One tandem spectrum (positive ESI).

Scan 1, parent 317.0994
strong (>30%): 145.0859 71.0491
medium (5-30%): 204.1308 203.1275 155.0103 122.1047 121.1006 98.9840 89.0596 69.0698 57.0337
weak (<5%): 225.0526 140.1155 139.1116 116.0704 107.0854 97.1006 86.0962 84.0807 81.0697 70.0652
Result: [M+H]+ of C10H21O9P; best candidate, uncertain: PG 4:0, CCCC(=O)OCC(O)COP(=O)(O)OCC(O)CO. Likely class: Glycerophospholipids. Confidence 0.62. Retention time: 2.8 min.
Peaks:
- m/z 57.0337 C3H5O+
- m/z 69.0698 C5H9+
- m/z 71.0491 C4H7O+
- m/z 89.0596 C4H9O2+
- m/z 97.1006 C7H13+
- m/z 98.9840 H4O4P+
- m/z 121.1006 C9H13+
- m/z 139.1116 C9H15O+
- m/z 145.0859 C7H13O3+
- m/z 155.0103 C3H8O5P+
Chance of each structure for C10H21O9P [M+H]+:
- PG 4:0, CCCC(=O)OCC(O)COP(=O)(O)OCC(O)CO: 70%
- not listed: 30%

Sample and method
Sample origin: Mus musculus
Instrument: Q Exactive
Extract: 70% methanol
Material: feces
Genotype: wild type
Data set: BAAT knockout mouse metabolome
Keywords: Mouse, bile acid, BAAT
